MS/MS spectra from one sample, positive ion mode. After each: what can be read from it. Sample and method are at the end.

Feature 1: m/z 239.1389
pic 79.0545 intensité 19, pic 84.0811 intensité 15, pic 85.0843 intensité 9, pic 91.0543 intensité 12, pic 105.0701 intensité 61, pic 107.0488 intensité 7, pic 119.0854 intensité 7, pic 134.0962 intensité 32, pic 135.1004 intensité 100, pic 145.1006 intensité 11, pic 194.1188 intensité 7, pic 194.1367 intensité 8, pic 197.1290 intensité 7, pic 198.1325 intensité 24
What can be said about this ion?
Fragments with one fitting formula: 134.0962 C9H12N+, 119.0854 C9H11+, 107.0488 C7H7O+, 105.0701 C8H9+, 91.0543 C7H7+, 84.0811 C5H10N+, 79.0545 C6H7+. No confident formula. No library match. Elutes at 4.3 min.

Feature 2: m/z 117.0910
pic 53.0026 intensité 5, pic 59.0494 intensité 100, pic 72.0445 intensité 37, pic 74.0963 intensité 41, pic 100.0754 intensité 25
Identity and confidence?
Possibly a dimer of the ion at 59.0494. Fragments with one fitting formula: 72.0445 C3H6NO+, 59.0494 C3H7O+. No confident formula. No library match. Elutes at 4.3 min.

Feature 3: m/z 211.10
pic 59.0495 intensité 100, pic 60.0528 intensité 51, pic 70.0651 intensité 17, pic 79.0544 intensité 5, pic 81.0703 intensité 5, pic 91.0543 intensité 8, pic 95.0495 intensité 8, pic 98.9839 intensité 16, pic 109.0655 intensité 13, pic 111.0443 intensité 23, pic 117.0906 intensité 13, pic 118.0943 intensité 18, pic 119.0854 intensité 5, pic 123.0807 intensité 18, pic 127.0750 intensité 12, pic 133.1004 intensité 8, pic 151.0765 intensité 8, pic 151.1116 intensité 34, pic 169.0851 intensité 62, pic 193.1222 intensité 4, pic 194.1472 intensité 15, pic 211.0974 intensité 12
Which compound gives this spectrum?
Fragments with one fitting formula: 117.0906 C6H13O2+, 91.0543 C7H7+, 70.0651 C4H8N+, 59.0495 C3H7O+. No confident formula. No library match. Elutes at 4.3 min.

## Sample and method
Source: Homo sapiens
Mass spectrometer: Q Exactive
Study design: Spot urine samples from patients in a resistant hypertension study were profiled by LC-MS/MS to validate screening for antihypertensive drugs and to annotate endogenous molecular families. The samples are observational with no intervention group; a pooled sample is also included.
This injection: material: urine; method: pHILIC, Q Exactive, positive mode MS/MS; clinical group: resistant hypertension patients; extract: chloroform/methanol/water (1:3:1); smoking: NonSmoker
Study: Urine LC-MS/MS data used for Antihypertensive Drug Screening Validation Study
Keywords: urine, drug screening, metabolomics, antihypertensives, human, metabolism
